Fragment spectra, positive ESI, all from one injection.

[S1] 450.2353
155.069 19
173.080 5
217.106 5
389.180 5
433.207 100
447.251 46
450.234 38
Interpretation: [M+NH4]+ of C20H32O10, probably 1,4,7,14,17,20-hexaoxacyclohexacosane-8,13,21,26-tetrone, O=C1CCCCC(=O)OCCOCCOC(=O)CCCCC(=O)OCCOCCO1. Class: Carboxylic acids and derivatives. Retention 0.5 min.
Peak formulas, by exact mass: 450.234 precursor; 433.207 C20H33O10+; 389.180 C18H29O9+; 217.106 C10H17O5+; 173.080 C8H13O4+
Ranked candidates for C20H32O10 [M+NH4]+: 72% 1,4,7,14,17,20-hexaoxacyclohexacosane-8,13,21,26-tetrone, O=C1CCCCC(=O)OCCOCCOC(=O)CCCCC(=O)OCCOCCO1; 28% other

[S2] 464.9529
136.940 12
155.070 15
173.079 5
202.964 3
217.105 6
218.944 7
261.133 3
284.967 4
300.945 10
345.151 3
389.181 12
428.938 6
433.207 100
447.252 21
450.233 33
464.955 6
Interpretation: Likely inorganic or metal-containing ion. This scan alone may not settle the call. Retention 0.5 min.

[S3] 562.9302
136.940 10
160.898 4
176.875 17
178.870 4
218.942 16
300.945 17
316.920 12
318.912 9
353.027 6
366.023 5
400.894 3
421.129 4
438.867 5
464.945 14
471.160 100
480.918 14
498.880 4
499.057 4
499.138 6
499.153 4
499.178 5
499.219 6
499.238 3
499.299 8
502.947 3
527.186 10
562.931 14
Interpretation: Likely inorganic or metal-containing ion. This scan alone may not settle the call. Retention 0.5 min.

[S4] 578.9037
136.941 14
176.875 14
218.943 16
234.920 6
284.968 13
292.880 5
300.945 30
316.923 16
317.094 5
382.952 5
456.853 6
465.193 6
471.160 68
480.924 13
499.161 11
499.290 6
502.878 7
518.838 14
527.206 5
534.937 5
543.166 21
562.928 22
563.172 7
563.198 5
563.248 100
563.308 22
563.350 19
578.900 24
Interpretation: Likely inorganic or metal-containing ion. This scan alone may not settle the call. Retention 0.5 min.

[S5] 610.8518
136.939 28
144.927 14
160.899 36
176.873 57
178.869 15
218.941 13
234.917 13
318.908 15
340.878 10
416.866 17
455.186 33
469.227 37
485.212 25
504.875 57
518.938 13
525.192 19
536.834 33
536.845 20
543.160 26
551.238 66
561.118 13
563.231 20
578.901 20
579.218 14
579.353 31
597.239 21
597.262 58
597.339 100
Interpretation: Likely inorganic or metal-containing ion. This scan alone may not settle the call. Retention 0.5 min.

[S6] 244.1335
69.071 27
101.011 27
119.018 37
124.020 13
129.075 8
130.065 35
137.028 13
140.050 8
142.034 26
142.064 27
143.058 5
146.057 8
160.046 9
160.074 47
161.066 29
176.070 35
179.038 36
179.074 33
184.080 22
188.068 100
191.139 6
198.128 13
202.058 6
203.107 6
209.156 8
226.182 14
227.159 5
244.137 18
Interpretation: Ion C15H18NO2+, likely [M+H]+ of C15H17NO2; structure open. Some main peaks are unassigned, so the spectrum may be mixed. Retention 0.5 min.

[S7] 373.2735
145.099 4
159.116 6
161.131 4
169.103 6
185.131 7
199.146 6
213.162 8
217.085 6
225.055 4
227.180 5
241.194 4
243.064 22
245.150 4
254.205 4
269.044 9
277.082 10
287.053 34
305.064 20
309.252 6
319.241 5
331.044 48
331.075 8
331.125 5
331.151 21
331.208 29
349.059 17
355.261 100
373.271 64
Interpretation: Ion C24H37O3+, likely [M+H]+ of C24H36O3; structure open. Retention 0.5 min.

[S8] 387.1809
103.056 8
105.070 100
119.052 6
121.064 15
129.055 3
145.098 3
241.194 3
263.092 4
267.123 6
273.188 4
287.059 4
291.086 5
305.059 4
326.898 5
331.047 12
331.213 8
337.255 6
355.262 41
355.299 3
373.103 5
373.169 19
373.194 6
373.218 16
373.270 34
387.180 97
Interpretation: Tentative composition C22H27O6+. Retention 0.5 min.

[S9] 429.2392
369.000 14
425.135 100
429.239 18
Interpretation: Tentative composition C24H38KO4+. Another ion of the same compound would help confirm this. Some main peaks are unassigned, so the spectrum may be mixed. Retention 0.5 min.

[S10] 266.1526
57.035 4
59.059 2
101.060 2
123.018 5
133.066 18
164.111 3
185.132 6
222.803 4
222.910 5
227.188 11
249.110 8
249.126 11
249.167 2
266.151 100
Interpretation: Losses from the precursor: NH3 to 249.126. Low-mass fragments fit 101.060 C5H9O2+. No formula scored well. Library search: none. Retention 0.5 min.

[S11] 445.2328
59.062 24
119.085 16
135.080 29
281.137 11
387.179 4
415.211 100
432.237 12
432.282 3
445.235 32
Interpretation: Composition C24H33N2O6+; not identified further. Another ion of the same compound would help confirm this. Retention 0.5 min.

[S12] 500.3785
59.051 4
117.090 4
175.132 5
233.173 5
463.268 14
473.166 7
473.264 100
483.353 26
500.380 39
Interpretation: Tentative composition C24H54NO9+. Some main peaks are unassigned, so the spectrum may be mixed. Retention 0.5 min.

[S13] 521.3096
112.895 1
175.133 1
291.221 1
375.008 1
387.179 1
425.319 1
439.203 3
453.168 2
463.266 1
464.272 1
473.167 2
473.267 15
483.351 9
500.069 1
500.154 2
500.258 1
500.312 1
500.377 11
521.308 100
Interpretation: Tentative composition C24H50KO9+. Another ion of the same compound would help confirm this. Retention 0.5 min.

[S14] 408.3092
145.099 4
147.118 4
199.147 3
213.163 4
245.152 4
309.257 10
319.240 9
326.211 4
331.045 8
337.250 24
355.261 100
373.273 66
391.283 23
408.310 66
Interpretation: Tentatively 7alpha-hydroxy-3-oxo-5beta-cholan-24-oate, CC(CCC(=O)O)C1CCC2C3C(O)CC4CC(=O)CCC4(C)C3CCC12C or a related isomer (C24H38O4, [M+NH4]+). Class: Steroids and steroid derivatives. Retention 0.6 min.
Peak formulas, by exact mass: 408.310 precursor; 391.283 C24H39O4+; 373.273 C24H37O3+; 355.261 C24H35O2+; 319.240 C24H31+; 309.257 C23H33+
Ranked candidates for C24H38O4 [M+NH4]+: 30% Apocholic acid, CC(CCC(=O)O)C1CCC2=C3CCC4CC(O)CCC4(C)C3CC(O)C21C; 12% 7alpha-hydroxy-3-oxo-5beta-cholan-24-oate, CC(CCC(=O)O)C1CCC2C3C(O)CC4CC(=O)CCC4(C)C3CCC12C; 58% other

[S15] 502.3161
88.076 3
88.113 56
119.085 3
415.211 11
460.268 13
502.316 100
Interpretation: Losses from the precursor: C3H6 to 460.268. Tentative formulas, best first: C29H44NO6+ (score 0.60, explains 95%). Assuming C29H44NO6+: fragment formulas: 460.268 C26H38NO6+, 415.211 C24H31O6+, 119.085 C9H11+. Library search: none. Retention 0.6 min.

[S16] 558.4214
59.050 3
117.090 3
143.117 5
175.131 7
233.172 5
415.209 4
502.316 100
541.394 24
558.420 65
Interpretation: Tentative composition C27H60NO10+. Some main peaks are unassigned, so the spectrum may be mixed. Retention 0.6 min.

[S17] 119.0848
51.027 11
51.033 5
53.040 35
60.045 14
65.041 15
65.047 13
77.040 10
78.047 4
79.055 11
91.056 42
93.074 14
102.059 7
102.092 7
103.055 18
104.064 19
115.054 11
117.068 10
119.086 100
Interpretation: Tentative composition C9H11+. Possibly formed in the source. Some main peaks are unassigned, so the spectrum may be mixed. Retention 0.6 min.

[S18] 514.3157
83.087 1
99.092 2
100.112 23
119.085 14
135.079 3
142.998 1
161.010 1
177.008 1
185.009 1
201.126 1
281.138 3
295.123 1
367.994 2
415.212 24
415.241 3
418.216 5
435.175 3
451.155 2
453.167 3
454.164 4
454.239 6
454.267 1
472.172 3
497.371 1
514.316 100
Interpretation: Low-mass fragments fit 119.085 C9H11+, 100.112 C6H14N+, 99.092 C5H11N2+. No formula scored well. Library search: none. Retention 0.6 min.

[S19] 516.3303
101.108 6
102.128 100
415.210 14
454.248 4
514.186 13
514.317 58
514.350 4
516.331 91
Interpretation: Low-mass fragments fit 102.128 C6H16N+, 101.108 C5H13N2+. No formula scored well. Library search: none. Retention 0.6 min.

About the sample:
Organism or sample type: Mus musculus
Preparation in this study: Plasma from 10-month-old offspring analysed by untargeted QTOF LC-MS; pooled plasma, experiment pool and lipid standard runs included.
Treatment: maternal Mediterranean diet plus BPA
Time: 10 months
Material: plasma
Project: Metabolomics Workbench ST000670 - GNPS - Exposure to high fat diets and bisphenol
